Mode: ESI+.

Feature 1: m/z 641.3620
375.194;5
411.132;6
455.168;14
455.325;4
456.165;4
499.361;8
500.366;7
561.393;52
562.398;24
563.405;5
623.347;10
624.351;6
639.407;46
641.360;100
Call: Losses from the precursor: H2O to 623.347, HPO3 to 561.393. Retention time: 7.6 min.

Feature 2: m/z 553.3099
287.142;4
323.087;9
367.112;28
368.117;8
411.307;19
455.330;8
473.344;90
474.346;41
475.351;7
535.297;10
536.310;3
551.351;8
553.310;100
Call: Ion C24H51NaO10P+, likely [M+Na]+ of C24H51O10P; structure open. (p = 0.80). Retention time: 7.5 min.
Ranked candidates for C24H51O10P [M+Na]+: 16% CCCCCCCCCCCCOCCOCCOCCOCCOCCOCCOP(=O)(O)O (in silico) | 84% something else
Fragment ions: 553.310 C24H51NaO10P+ (precursor) | 535.297 C24H49NaO9P+ | 473.344 C24H50NaO7+ | 455.330 C24H48NaO6+ | 411.307 C22H44NaO5+ | 367.112 C12H25NaO9P+ | 323.087 C10H21NaO8P+

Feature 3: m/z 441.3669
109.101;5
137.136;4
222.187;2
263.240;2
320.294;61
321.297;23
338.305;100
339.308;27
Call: [M+H]+ of C25H48N2O4; a weak lead is CCCCCCC(O)CC=CCCCCCCCC(=O)NCCC[N+](C)(C)CC(=O)[O-] or something close to it. Likely class: Carboxylic acids and derivatives. (p = 0.52). Retention time: 6.1 min.
Ranked candidates for C25H48N2O4 [M+H]+: 34% CCCCCCC(O)CC=CCCCCCCCC(=O)NCCC[N+](C)(C)CC(=O)[O-] | 7% CCCCC=CCCCCCCCCCC(O)CC(=O)NCCC[N+](C)(C)CC(=O)[O-] (in silico) | 59% something else
Fragment ions: 338.305 C21H40NO2+ | 320.294 C21H38NO+ | 109.101 C8H13+

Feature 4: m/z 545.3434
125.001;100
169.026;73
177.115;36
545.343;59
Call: [M+H]+ of C25H53O10P; a weak lead is CC(C)CCCCCCCCCCOCCOCCOCCOCCOCCOCCOP(=O)(O)O or something close to it. (p = 0.52). Retention time: 8.0 min.
Fragment ions: 545.343 C25H54O10P+ (precursor) | 169.026 C4H10O5P+ | 125.001 C2H6O4P+

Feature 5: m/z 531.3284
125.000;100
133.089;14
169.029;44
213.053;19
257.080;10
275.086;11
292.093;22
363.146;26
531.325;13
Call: Ion C24H52O10P+, likely [M+H]+ of C24H51O10P; structure open. Likely class: Organic phosphoric acids and derivatives. (p = 0.89). Retention time: 7.5 min.
Ranked candidates for C24H51O10P [M+H]+: 21% CCCCCCCCCCCCOCCOCCOCCOCCOCCOCCOP(=O)(O)O (in silico) | 79% something else
Fragment ions: 531.325 C24H52O10P+ (precursor) | 125.000 C2H6O4P+

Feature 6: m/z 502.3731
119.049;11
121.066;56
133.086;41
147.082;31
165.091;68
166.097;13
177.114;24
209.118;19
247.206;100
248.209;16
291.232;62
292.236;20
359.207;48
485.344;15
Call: [M+NH4]+ of C27H48O7; a weak lead is CCCCCCCCCc1ccc(OCCOCCOCCOCCOCCOCCO)cc1 or something close to it. Likely class: Benzene and substituted derivatives. (p = 0.51). Retention time: 8.2 min.
Ranked candidates for C27H48O7 [M+NH4]+: 37% CCCCCCCCCc1ccc(OCCOCCOCCOCCOCCOCCO)cc1 | 29% CCCCCCC(C)(C)c1ccc(OCCOCCOCCOCCOCCOCCO)cc1 | 4% CCC(C)CCC(CC)c1ccc(OCCOCCOCCOCCOCCOCCO)cc1 | 30% something else
Fragment ions: 485.344 C27H49O7+ | 359.207 C18H31O7+ | 247.206 C17H27O+ | 209.118 C12H17O3+ | 165.091 C10H13O2+ | 147.082 C10H11O+ | 121.066 C8H9O+ | 119.049 C8H7O+

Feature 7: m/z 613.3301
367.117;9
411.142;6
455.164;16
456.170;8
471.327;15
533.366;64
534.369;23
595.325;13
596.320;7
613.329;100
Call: Ion C26H55NaO12P+, likely [M+Na]+ of C26H55O12P; structure open. (p = 0.74). Retention time: 6.4 min.
Ranked candidates for C26H55O12P [M+Na]+: 22% CCCCCCCCCCOCCOCCOCCOCCOCCOCCOCCOCCOP(=O)(O)O (in silico) | 78% something else
Fragment ions: 613.329 C26H55NaO12P+ (precursor) | 595.325 C26H53NaO11P+ | 533.366 C26H54NaO9+ | 471.327 C24H48NaO7+ | 455.164 C16H33NaO11P+ | 411.142 C14H29NaO10P+

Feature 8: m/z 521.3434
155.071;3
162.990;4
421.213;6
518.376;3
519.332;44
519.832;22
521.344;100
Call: Ion C28H50NaO7+, likely [M+Na]+ of C28H50O7; structure open. Retention time: 8.6 min.

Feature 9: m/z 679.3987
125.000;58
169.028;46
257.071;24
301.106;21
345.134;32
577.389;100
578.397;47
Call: Candidate ion formulas, none certain: C37H60O9P+ (100% of fragment height). Retention time: 6.5 min.

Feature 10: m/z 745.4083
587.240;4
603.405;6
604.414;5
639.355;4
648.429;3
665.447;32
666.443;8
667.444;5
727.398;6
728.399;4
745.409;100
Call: Losses from the precursor: H2O to 727.398. Retention time: 6.6 min.

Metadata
Organism listed for the study: Homo sapiens
Mass spectrometer: maXis
Preparation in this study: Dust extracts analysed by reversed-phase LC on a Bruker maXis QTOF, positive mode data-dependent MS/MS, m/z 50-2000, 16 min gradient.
Health: no asthma
Material: child mattress dust
Data set: Mattress Dust
MassIVE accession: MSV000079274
